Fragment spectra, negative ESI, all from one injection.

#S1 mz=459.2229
S over 30% | 59.0138 [C2H3O2-]; 81.8886; 99.0456 [C5H7O2-]; 113.0613 [C6H9O2-]; 201.8621
-> Tentative composition C22H35O10-. The spectrum may be mixed. Retention time: 7 s. Collision energy 30.

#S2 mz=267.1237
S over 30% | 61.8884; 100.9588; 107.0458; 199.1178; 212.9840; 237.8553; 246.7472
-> Tentative composition C14H19O5-. This ion alone may not settle the call. The spectrum may be mixed. Retention time: 7 s. Collision energy 30.

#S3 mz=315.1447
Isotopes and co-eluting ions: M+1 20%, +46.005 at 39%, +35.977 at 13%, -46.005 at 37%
S over 30% | 59.0137 [C2H3O2-]; 315.1425 [C15H23O7- (precursor)]
M 10 to 30% | 63.0356; 87.0085 [C3H3O3-]; 182.0306; 194.0851; 227.9050; 240.9279
-> Tentative composition C15H23O7-. This scan alone may not settle the call. Retention time: 8 s. Collision energy 30.

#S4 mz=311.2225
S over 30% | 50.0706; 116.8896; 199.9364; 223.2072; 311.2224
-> Tentative composition C18H31O4-. The spectrum may be mixed. Retention time: 8 s. Collision energy 30.

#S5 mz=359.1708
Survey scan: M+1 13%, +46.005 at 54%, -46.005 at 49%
S over 30% | 59.0138 [C2H3O2-]
M 10 to 30% | 132.8843; 163.8611; 285.1365
-> Tentative composition C17H27O8-. Retention time: 8 s. Collision energy 30.

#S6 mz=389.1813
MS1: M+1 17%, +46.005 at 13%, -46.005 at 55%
S over 30% | 59.0140 [C2H3O2-]
M 10 to 30% | 63.3656; 186.7007; 211.4817; 221.1755 [C11H25O4- (C7H4O5 lost)]; 333.4523
-> Composition C18H29O9-; not identified further. This scan alone may not settle the call. Retention time: 9 s. Collision energy 30.

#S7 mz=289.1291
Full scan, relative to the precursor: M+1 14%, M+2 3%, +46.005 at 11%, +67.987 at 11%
S over 30% | 59.0137 [C2H3O2-]
M 10 to 30% | 87.0090 [C3H3O3-]; 92.0293; 116.7637; 117.5934; 155.4964; 178.7779
-> Tentative composition C13H21O7-. Retention time: 9 s. Collision energy 30.

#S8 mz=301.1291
S over 30% | 59.0140 [C2H3O2-]; 99.0454 [C5H7O2-]
M 10 to 30% | 57.0346 [C3H5O-]; 168.0911
-> Tentative composition C14H21O7-. The spectrum may be mixed. Retention time: 9 s. Collision energy 30.

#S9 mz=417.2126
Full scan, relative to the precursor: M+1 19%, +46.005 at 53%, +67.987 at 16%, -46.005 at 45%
S over 30% | 59.0139 [C2H3O2-]; 87.0089 [C3H3O3-]
M 10 to 30% | 143.9474; 394.1073
-> Tentative composition C20H33O9-. Retention time: 9 s. Collision energy 30.

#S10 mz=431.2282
S over 30% | 55.8644; 59.0139 [C2H3O2-]; 79.0024; 87.0084 [C3H3O3-]; 89.1875; 178.2427
-> Composition C21H35O9-; not identified further. This scan alone may not settle the call. The spectrum may be mixed. Retention time: 9 s. Collision energy 30.

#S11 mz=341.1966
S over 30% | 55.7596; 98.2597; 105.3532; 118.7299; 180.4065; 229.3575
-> Composition C18H29O6-; not identified further. This scan alone may not settle the call. Some main peaks are unassigned, so the spectrum may be mixed. The spectrum may be mixed. Retention time: 9 s. Collision energy 30.

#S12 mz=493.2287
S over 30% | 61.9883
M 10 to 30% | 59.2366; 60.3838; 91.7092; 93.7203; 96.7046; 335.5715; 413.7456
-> Tentative composition C22H37O12-. This ion alone may not settle the call. Some main peaks are unassigned, so the spectrum may be mixed. The spectrum may be mixed. Retention time: 9 s. Collision energy 30.

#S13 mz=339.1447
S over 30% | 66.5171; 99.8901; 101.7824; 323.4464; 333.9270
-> Tentative composition C17H23O7-. This ion alone may not settle the call. The spectrum may be mixed. Retention time: 9 s. Collision energy 30.

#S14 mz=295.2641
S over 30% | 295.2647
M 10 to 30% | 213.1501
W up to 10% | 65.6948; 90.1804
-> Tentative composition C19H35O2-. This scan alone may not settle the call. The spectrum may be mixed. Retention time: 10 s. Collision energy 30.

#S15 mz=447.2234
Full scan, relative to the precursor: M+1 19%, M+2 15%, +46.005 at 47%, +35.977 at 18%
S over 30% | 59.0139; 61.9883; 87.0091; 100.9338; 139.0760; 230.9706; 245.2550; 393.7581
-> Tentative composition C21H35O10-. This scan alone may not settle the call. Some main peaks are unassigned, so the spectrum may be mixed. Retention time: 10 s. Collision energy 30.

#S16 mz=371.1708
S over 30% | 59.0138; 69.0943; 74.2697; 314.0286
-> Tentative composition C18H27O8-. Some main peaks are unassigned, so the spectrum may be mixed. The spectrum may be mixed. Retention time: 10 s. Collision energy 30.

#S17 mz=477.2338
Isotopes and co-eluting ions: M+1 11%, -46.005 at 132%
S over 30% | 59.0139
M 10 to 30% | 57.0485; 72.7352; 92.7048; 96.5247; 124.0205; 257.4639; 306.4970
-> Composition C22H37O11-; not identified further. This scan alone may not settle the call. Some main peaks are unassigned, so the spectrum may be mixed. Retention time: 10 s. Collision energy 30.

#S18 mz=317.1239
S over 30% | 59.0139 [C2H3O2-]; 99.0453 [C5H7O2-]
M 10 to 30% | 57.0348 [C3H5O-]; 87.0092 [C3H3O3-]; 235.9737; 257.1408
-> Tentative composition C14H21O8-. This scan alone may not settle the call. The spectrum may be mixed. Retention time: 10 s. Collision energy 30.

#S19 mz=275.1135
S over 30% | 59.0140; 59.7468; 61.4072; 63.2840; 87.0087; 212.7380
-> Tentative composition C12H19O7-. The spectrum may be mixed. Retention time: 10 s. Collision energy 30.

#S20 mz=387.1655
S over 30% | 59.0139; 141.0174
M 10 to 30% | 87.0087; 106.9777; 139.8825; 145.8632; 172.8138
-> Tentative composition C18H27O9-. This scan alone may not settle the call. The spectrum may be mixed. Retention time: 10 s. Collision energy 30.

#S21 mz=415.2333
S over 30% | 59.0138 [C2H3O2-]
M 10 to 30% | 60.9494; 221.8752; 289.1485; 381.9807
-> Tentative composition C21H35O8-. The spectrum may be mixed. Retention time: 10 s. Collision energy 30.

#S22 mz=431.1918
S over 30% | 59.0138 [C2H3O2-]; 68.5121; 143.0716 [C7H11O3-]; 163.3692; 200.4227; 204.3000
-> Tentative composition C20H31O10-. The spectrum may be mixed. Retention time: 10 s. Collision energy 30.

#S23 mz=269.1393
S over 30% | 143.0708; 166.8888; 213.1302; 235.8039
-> Tentative composition C14H21O5-. The spectrum may be mixed. Retention time: 10 s. Collision energy 30.

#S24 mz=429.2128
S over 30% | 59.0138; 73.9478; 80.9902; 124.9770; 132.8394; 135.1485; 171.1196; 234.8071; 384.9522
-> Tentative composition C21H33O9-. This scan alone may not settle the call. Some main peaks are unassigned, so the spectrum may be mixed. The spectrum may be mixed. Retention time: 10 s. Collision energy 30.

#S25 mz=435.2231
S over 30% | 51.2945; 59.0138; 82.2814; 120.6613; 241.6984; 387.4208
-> Tentative composition C20H35O10-. This scan alone may not settle the call. Some main peaks are unassigned, so the spectrum may be mixed. The spectrum may be mixed. Retention time: 11 s. Collision energy 30.

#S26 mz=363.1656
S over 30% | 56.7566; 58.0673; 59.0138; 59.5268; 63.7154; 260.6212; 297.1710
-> Tentative composition C16H27O9-. Some main peaks are unassigned, so the spectrum may be mixed. The spectrum may be mixed. Retention time: 11 s. Collision energy 30.

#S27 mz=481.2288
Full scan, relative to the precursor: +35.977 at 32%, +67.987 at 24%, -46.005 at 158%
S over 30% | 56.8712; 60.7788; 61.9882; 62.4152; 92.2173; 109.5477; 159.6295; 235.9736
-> Tentative composition C21H37O12-. This ion alone may not settle the call. Some main peaks are unassigned, so the spectrum may be mixed. Retention time: 11 s. Collision energy 30.

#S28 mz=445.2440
S over 30% | 59.0138 [C2H3O2-]
M 10 to 30% | 57.0345 [C3H5O-]; 61.9882; 87.0087 [C3H3O3-]; 97.0658 [C6H9O-]; 99.0448 [C5H7O2-]; 112.9856; 113.0606 [C6H9O2-]; 143.0709 [C7H11O3-]; 445.2500
-> Tentative composition C22H37O9-. This scan alone may not settle the call. The spectrum may be mixed. Retention time: 11 s. Collision energy 30.

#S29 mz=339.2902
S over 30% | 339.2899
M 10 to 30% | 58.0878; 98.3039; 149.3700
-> Tentative composition C21H39O3-. This scan alone may not settle the call. The spectrum may be mixed. Retention time: 11 s. Collision energy 30.

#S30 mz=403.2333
S over 30% | 59.0139 [C2H3O2-]; 97.0659 [C6H9O-]
M 10 to 30% | 58.5447; 63.8227; 80.2245; 94.4604; 153.5023
-> Composition C20H35O8-; not identified further. The spectrum may be mixed. Retention time: 11 s. Collision energy 30.

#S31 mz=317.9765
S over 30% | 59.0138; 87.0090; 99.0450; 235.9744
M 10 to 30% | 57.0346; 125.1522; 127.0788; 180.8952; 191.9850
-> Reads as salt cluster ion (C6H11NO8PNaK-). This scan alone may not settle the call. The spectrum may be mixed. Retention time: 11 s. Collision energy 30.

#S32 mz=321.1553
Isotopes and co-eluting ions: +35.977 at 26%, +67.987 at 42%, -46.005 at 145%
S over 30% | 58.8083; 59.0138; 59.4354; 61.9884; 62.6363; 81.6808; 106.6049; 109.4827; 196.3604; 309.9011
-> Tentative composition C14H25O8-. Some main peaks are unassigned, so the spectrum may be mixed. Retention time: 11 s. Collision energy 30.

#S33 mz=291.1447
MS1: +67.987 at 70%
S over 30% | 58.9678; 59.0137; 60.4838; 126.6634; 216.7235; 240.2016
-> Composition C13H23O7-; not identified further. This ion alone may not settle the call. Some main peaks are unassigned, so the spectrum may be mixed. Retention time: 11 s. Collision energy 30.

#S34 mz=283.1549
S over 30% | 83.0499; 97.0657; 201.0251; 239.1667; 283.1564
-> Tentative composition C15H23O5-. The spectrum may be mixed. Retention time: 11 s. Collision energy 30.

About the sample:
Species: Caenorhabditis elegans
Mass spectrometer: Thermo Orbitrap ID-X Tribrid
Preparation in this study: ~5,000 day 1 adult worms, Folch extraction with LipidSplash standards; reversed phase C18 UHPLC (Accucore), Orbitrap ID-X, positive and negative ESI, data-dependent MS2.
Material: whole worms (day 1 adults)
Genotype: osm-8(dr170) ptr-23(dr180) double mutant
Method: negative mode lipidomics, C18
Medium: NGM plates with OP50, 51 mM NaCl
Time: day 1 adult
Project: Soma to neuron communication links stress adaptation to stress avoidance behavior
